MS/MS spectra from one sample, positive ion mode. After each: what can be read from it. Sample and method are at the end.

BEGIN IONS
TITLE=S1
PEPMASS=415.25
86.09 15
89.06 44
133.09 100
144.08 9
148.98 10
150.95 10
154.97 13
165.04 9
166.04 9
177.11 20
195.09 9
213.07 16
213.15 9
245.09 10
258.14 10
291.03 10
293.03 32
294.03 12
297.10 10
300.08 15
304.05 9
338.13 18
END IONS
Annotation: Tentatively Nonaethylene glycol, OCCOCCOCCOCCOCCOCCOCCOCCOCCO (C18H38O10, [M+H]+). tR 129 s.
Candidates for C18H38O10 [M+H]+, with the chance of each: Nonaethylene glycol, OCCOCCOCCOCCOCCOCCOCCOCCOCCO: 0.52; not listed: 0.48

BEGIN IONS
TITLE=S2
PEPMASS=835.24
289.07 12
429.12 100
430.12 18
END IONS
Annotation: Tentative composition C40H44NaO18+. Class: Organooxygen compounds. tR 139 s.

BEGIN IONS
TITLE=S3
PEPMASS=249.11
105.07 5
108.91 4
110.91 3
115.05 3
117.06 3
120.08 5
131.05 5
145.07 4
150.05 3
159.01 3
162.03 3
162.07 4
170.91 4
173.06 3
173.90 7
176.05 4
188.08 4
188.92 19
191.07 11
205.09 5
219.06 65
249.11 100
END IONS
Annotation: Tentative composition C14H17O4+. tR 187 s.

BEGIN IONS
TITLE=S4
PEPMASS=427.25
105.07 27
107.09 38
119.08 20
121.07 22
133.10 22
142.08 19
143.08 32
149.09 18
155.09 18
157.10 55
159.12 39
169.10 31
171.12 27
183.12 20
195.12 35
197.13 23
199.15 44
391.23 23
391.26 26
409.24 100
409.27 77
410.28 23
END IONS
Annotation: Tentative composition C26H35O5+. tR 190 s.

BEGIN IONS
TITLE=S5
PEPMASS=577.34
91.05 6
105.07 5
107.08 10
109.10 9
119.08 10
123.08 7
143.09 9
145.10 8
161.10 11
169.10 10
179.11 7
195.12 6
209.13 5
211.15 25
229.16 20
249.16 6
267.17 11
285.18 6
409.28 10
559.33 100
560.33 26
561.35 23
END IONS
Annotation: [M+H]+ of C32H48O9; a weak lead is C=C1CCC2(OC1)OC1CC3C4CC=C5CC(O)CC(OC6OCC(O)C(O)C6O)C5(C)C4CCC3(C)C1(O)C2C or something close to it. Class: Steroids and steroid derivatives. tR 200 s.
Candidates for C32H48O9 [M+H]+, with the chance of each: C=C1CCC2(OC1)OC1CC3C4CC=C5CC(O)CC(OC6OCC(O)C(O)C6O)C5(C)C4CCC3(C)C1(O)C2C: 0.42; C=C1CCC2(OC1)OC1CC3C4CC=C5CC(OC6OCC(O)C(O)C6O)CC(O)C5(C)C4CCC3(C)C1(O)C2C (in silico): 0.03; not listed: 0.55

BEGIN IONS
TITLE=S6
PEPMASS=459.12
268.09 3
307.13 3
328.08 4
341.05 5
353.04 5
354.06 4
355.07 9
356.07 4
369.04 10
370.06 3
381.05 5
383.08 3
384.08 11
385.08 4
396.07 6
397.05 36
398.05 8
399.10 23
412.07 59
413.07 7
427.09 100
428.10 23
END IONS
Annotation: Reads as metal adduct ion. tR 202 s.

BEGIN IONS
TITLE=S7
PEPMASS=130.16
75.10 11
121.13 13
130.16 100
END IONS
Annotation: Tentative composition C8H20N+. This scan alone may not settle the call. tR 364 s.

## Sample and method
Acquired on: Maxis II HD Bruker q-TOF
Preparation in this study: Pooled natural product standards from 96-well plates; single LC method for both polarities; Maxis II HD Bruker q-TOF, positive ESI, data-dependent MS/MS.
Run type: standard
Dataset: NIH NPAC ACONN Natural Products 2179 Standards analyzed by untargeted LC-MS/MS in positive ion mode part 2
